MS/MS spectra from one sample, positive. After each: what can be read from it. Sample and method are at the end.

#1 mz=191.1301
(191.129 100.0) <C10H15N4+ (precursor)>; (174.103 5.9) <C10H12N3+ (loss of NH3)>; (164.118 28.9) <C9H14N3+ (loss of HCN)>; (164.082 3.9); (159.044 11.9);
(151.110 3.1) <C8H13N3+•>; (150.102 6.5) <C8H12N3+ (loss of C2H3N)>; (148.087 2.3) <C8H10N3+ (loss of C2H5N)>; (147.092 3.9) <C9H11N2+ (loss of CH4N2)>; (137.095 3.4) <C7H11N3+•>;
(136.087 5.2) <C7H10N3+ (loss of C3H5N)>; (135.092 3.6) <C8H11N2+ (loss of C2H4N2)>; (131.050 2.6); (124.087 2.6) <C6H10N3+ (loss of C4H5N)>; (123.092 6.6) <C7H11N2+ (loss of C3H4N2)>;
(122.072 3.2) <C6H8N3+ (loss of C4H7N)>; (121.076 4.9) <C7H9N2+ (loss of C3H6N2)>; (111.092 3.4) <C6H11N2+ (loss of C4H4N2)>; (109.076 7.8) <C6H9N2+ (loss of C4H6N2)>; (97.076 4.9) <C5H9N2+ (loss of C5H6N2)>;
(95.061 3.8) <C5H7N2+ (loss of C5H8N2)>; (83.061 4.2) <C4H7N2+ (loss of C6H8N2)>
Identity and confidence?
Ion formula probably C10H15N4+. Estimated probability 0.54. Observed at 20 s.

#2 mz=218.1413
(218.141 100.0) <C11H16N5+ (precursor)>; (201.114 10.3) <C11H13N4+ (loss of NH3)>; (194.941 26.0); (191.155 8.1); (191.129 60.3) <C10H15N4+ (loss of HCN)>;
(191.093 8.9); (184.957 9.0); (174.103 8.6) <C10H12N3+ (loss of CH4N2)>; (166.946 17.0); (164.119 8.7) <C9H14N3+ (loss of C2H2N2)>;
(164.106 10.7) <C8H12N4+•>; (162.103 12.7) <C9H12N3+ (loss of C2H4N2)>; (150.102 12.9) <C8H12N3+ (loss of C3H4N2)>; (148.087 12.7) <C8H10N3+ (loss of C3H6N2)>; (136.087 14.4) <C7H10N3+ (loss of C4H6N2)>;
(124.087 11.3) <C6H10N3+ (loss of C5H6N2)>; (123.092 7.4) <C7H11N2+ (loss of C4H5N3)>; (122.071 11.4) <C6H8N3+ (loss of C5H8N2)>; (121.076 8.1) <C7H9N2+ (loss of C4H7N3)>; (109.077 11.1) <C6H9N2+ (loss of C5H7N3)>;
(97.076 12.2) <C5H9N2+ (loss of C6H7N3)>; (95.061 9.8) <C5H7N2+ (loss of C6H9N3)>
What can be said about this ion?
Ion formula probably C11H16N5+. This ion alone may not settle the call. Estimated probability 0.84. Observed at 21 s.

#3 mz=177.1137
(177.114 100.0) <C9H13N4+ (precursor)>; (160.087 6.0) <C9H10N3+ (loss of NH3)>; (158.961 4.2); (153.956 5.9); (150.103 38.8) <C8H12N3+ (loss of HCN)>;
(146.962 10.7); (137.095 4.2) <C7H11N3+•>; (136.087 8.9) <C7H10N3+ (loss of C2H3N)>; (135.946 16.8); (133.076 4.3) <C8H9N2+ (loss of CH4N2)>;
(128.951 37.4); (125.961 4.5); (124.087 4.4) <C6H10N3+ (loss of C3H3N)>; (123.092 4.7) <C7H11N2+ (loss of C2H2N2)>; (122.072 4.9) <C6H8N3+ (loss of C3H5N)>;
(121.077 4.0) <C7H9N2+ (loss of C2H4N2)>; (109.076 11.2) <C6H9N2+ (loss of C3H4N2)>; (107.951 5.5); (97.077 5.0) <C5H9N2+ (loss of C4H4N2)>; (95.061 6.7) <C5H7N2+ (loss of C4H6N2)>;
(88.969 4.5); (83.061 5.2) <C4H7N2+ (loss of C5H6N2)>
Annotation?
Ion formula probably C9H13N4+. Estimated probability 0.54. Observed at 20 s.
Chance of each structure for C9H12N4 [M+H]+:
- 3-[bis(2-cyanoethyl)amino]propanenitrile, N#CCCN(CCC#N)CCC#N, p=0.16
- none of these, p=0.84

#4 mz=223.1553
(223.156 100.0) <C11H19N4O+ (precursor)>; (206.128 10.8); (205.145 6.8) <C11H17N4+ (loss of H2O)>; (196.181 18.5); (196.144 27.6);
(178.134 9.5) <C10H16N3+ (loss of CH3NO)>; (165.139 6.1) <C10H17N2+ (loss of CH2N2O)>; (165.102 7.6) <C9H13N2O+ (loss of C2H6N2)>; (164.118 10.8) <C9H14N3+ (loss of C2H5NO)>; (153.102 6.7) <C8H13N2O+ (loss of C3H6N2)>;
(152.118 8.9) <C8H14N3+ (loss of C3H5NO)>; (151.123 7.6) <C9H15N2+ (loss of C2H4N2O)>; (150.103 6.3) <C8H12N3+ (loss of C3H7NO)>; (138.103 7.8) <C7H12N3+ (loss of C4H7NO)>; (137.107 8.8) <C8H13N2+ (loss of C3H6N2O)>;
(125.108 7.2) <C7H13N2+ (loss of C4H6N2O)>; (124.087 7.5) <C6H10N3+ (loss of C5H9NO)>; (123.092 8.4) <C7H11N2+ (loss of C4H8N2O)>; (111.092 9.6) <C6H11N2+ (loss of C5H8N2O)>; (109.076 9.6) <C6H9N2+ (loss of C5H10N2O)>;
(97.077 12.8) <C5H9N2+ (loss of C6H10N2O)>; (83.061 7.3) <C4H7N2+ (loss of C7H12N2O)>
What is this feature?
Ion formula probably C11H19N4O+. Estimated probability 0.69. Observed at 22 s.

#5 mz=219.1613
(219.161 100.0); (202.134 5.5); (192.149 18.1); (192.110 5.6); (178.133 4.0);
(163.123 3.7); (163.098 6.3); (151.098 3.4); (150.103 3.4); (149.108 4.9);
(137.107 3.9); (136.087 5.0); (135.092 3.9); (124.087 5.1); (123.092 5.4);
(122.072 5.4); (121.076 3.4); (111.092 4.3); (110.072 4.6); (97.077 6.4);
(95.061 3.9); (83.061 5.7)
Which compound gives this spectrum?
By mass alone: 163.123 C10H15N2+, 150.103 C8H12N3+, 149.108 C9H13N2+, 137.107 C8H13N2+, 136.087 C7H10N3+, 135.092 C8H11N2+, 124.087 C6H10N3+, 123.092 C7H11N2+, 122.072 C6H8N3+, 121.076 C7H9N2+, 111.092 C6H11N2+, 110.072 C5H8N3+, 97.077 C5H9N2+, 95.061 C5H7N2+, 83.061 C4H7N2+. Observed at 21 s.

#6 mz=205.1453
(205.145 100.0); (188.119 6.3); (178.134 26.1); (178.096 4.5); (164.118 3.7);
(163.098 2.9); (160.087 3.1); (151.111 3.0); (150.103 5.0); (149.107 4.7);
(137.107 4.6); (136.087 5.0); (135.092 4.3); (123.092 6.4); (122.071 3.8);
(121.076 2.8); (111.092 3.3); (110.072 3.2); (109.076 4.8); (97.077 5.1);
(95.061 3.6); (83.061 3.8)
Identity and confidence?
Losses from the precursor: NH3 to 188.119, C3H6 to 163.098, C2H7N to 160.087. By mass alone: 164.118 C9H14N3+, 160.087 C9H10N3+, 150.103 C8H12N3+, 149.107 C9H13N2+, 137.107 C8H13N2+, 136.087 C7H10N3+, 135.092 C8H11N2+, 123.092 C7H11N2+, 122.071 C6H8N3+, 121.076 C7H9N2+, 111.092 C6H11N2+, 110.072 C5H8N3+, 109.076 C6H9N2+, 97.077 C5H9N2+, 95.061 C5H7N2+, 83.061 C4H7N2+. Observed at 19 s.

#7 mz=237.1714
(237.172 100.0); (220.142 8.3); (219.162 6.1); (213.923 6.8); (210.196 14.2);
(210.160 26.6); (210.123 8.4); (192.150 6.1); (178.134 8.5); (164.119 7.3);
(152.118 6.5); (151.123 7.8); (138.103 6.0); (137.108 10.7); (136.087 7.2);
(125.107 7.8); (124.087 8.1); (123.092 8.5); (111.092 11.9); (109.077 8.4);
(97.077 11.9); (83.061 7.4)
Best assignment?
Losses from the precursor: H2O to 219.162, CH3NO to 192.150. By mass alone: 164.119 C9H14N3+, 152.118 C8H14N3+, 151.123 C9H15N2+, 138.103 C7H12N3+, 137.108 C8H13N2+, 136.087 C7H10N3+, 125.107 C7H13N2+, 124.087 C6H10N3+, 123.092 C7H11N2+, 111.092 C6H11N2+, 109.077 C6H9N2+, 97.077 C5H9N2+, 83.061 C4H7N2+. Observed at 20 s.

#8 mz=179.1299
(179.129 100.0) <C9H15N4+ (precursor)>; (162.103 15.1) <C9H12N3+ (loss of NH3)>; (152.118 75.7) <C8H14N3+ (loss of HCN)>; (152.082 8.7); (150.102 6.0) <C8H12N3+ (loss of CH3N)>;
(139.111 9.6); (138.103 10.0) <C7H12N3+ (loss of C2H3N)>; (136.087 6.4) <C7H10N3+ (loss of C2H5N)>; (135.092 10.8) <C8H11N2+ (loss of CH4N2)>; (125.107 7.5) <C7H13N2+ (loss of C2H2N2)>;
(125.094 19.2); (124.087 10.4) <C6H10N3+ (loss of C3H5N)>; (123.092 8.6) <C7H11N2+ (loss of C2H4N2)>; (122.072 5.9) <C6H8N3+ (loss of C3H7N)>; (121.076 6.1) <C7H9N2+ (loss of C2H6N2)>;
(111.092 11.3) <C6H11N2+ (loss of C3H4N2)>; (111.079 5.4); (110.072 6.5) <C5H8N3+ (loss of C4H7N)>; (109.076 15.2) <C6H9N2+ (loss of C3H6N2)>; (97.077 24.0) <C5H9N2+ (loss of C4H6N2)>;
(95.061 8.7) <C5H7N2+ (loss of C4H8N2)>; (83.060 15.4) <C4H7N2+ (loss of C5H8N2)>
Annotation?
C9H15N4+; most likely C9H14N4 as [M+H]+. No structure assigned. Estimated probability 0.76. Observed at 19 s.
Chance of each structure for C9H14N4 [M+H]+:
- 2-[4-(cyanomethyl)-1,4-diazepan-1-yl]acetonitrile, N#CCN1CCCN(CC#N)CC1, p=0.10
- none of these, p=0.90

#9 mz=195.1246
(195.124 100.0) <C9H15N4O+ (precursor)>; (178.134 18.8); (178.098 12.5) <C9H12N3O+ (loss of NH3)>; (177.114 8.5); (168.150 40.6);
(168.113 34.8) <C8H14N3O+ (loss of HCN)>; (151.123 11.2); (150.103 18.9) <C8H12N3+ (loss of CH3NO)>; (139.123 11.1) <C8H15N2+ (loss of CN2O)>; (138.103 13.5) <C7H12N3+ (loss of C2H3NO)>;
(137.107 17.2) <C8H13N2+ (loss of CH2N2O)>; (136.087 16.2) <C7H10N3+ (loss of C2H5NO)>; (125.108 18.8) <C7H13N2+ (loss of C2H2N2O)>; (125.071 9.9) <C6H9N2O+ (loss of C3H6N2)>; (124.087 14.8) <C6H10N3+ (loss of C3H5NO)>;
(123.092 17.7) <C7H11N2+ (loss of C2H4N2O)>; (113.071 9.7) <C5H9N2O+ (loss of C4H6N2)>; (111.092 19.7) <C6H11N2+ (loss of C3H4N2O)>; (109.076 18.8) <C6H9N2+ (loss of C3H6N2O)>; (97.077 23.7) <C5H9N2+ (loss of C4H6N2O)>;
(95.061 12.1) <C5H7N2+ (loss of C4H8N2O)>; (83.061 18.5) <C4H7N2+ (loss of C5H8N2O)>
Annotation?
The ion is C9H15N4O+. This ion alone may not settle the call. Estimated probability 0.95. Observed at 20 s.

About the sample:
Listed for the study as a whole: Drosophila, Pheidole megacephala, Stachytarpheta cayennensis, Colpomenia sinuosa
Mass spectrometer: Q Exactive
Method: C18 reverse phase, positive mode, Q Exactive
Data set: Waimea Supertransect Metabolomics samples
